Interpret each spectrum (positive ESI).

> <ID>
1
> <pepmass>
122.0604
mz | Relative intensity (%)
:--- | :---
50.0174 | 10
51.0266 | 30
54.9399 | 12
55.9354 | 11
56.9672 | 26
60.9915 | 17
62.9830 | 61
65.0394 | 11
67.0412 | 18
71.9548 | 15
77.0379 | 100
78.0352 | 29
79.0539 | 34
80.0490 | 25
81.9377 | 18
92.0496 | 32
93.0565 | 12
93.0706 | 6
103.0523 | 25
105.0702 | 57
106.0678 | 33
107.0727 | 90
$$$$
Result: Mass differences fit CH2O to 92.0496, C2H2O to 80.0490, HNCO to 79.0539, CH3NO to 77.0379. By mass alone: 92.0496 C6H6N+, 79.0539 C6H7+, 65.0394 C5H5+. Observed at 28.8 min.

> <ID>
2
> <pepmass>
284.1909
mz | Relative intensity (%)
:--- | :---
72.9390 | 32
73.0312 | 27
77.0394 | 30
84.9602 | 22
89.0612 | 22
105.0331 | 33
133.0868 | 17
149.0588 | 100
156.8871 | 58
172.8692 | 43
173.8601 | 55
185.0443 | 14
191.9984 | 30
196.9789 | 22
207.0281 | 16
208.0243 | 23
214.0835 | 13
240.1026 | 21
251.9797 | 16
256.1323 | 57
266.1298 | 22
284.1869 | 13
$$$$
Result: By mass alone: 77.0394 C6H5+. Observed at 29.0 min.

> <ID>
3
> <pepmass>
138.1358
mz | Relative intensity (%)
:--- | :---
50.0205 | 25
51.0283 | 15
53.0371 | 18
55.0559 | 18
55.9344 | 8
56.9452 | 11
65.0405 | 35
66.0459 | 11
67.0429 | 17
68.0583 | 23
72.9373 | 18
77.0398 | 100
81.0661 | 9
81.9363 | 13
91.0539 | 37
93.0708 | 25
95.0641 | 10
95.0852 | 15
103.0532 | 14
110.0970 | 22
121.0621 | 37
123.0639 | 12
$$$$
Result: No confident match or formula. Observed at 29.1 min.

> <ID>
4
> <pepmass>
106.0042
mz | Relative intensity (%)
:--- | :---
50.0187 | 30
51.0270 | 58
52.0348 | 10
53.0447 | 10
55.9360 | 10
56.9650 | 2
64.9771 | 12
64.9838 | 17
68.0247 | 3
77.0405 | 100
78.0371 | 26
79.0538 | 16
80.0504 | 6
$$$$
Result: Not annotated. Observed at 29.1 min.

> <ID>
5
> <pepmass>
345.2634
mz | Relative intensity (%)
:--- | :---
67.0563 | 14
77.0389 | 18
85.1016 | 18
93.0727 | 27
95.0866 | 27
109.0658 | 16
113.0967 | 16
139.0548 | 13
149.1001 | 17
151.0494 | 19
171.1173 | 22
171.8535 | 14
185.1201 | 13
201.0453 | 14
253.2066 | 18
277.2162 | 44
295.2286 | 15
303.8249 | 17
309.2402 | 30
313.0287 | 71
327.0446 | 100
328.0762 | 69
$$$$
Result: Ion formula probably C19H37O5+. Much of the strong signal is not assigned to this ion. Observed at 28.9 min.

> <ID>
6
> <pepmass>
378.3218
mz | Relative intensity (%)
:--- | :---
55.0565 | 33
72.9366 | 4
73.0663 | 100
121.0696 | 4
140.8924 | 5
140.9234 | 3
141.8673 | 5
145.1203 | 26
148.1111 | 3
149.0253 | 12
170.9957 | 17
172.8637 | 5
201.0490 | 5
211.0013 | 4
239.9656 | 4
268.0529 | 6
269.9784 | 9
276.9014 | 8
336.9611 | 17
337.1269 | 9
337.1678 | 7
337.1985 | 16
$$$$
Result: Ion formula C20H44NO5+; adduct and structure open. This scan alone may not settle the call. Much of the strong signal is not assigned to this ion. Observed at 28.9 min.

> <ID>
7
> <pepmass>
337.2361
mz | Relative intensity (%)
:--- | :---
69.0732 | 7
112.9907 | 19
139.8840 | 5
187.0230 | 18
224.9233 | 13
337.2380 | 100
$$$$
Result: Ion formula probably C18H34NaO4+. This ion alone may not settle the call. Observed at 28.9 min.

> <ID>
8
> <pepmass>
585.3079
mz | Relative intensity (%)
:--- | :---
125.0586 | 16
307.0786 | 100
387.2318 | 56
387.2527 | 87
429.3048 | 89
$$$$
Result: Candidate ion formulas, none certain: C30H49O9S+, score 0.23; C30H51O7P2+, score 0.11. Observed at 28.9 min.

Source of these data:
Source given for the study: vinegar
MS platform: Agilent 5977B,  TripleTOF5600
Material: commercial vinegar
Data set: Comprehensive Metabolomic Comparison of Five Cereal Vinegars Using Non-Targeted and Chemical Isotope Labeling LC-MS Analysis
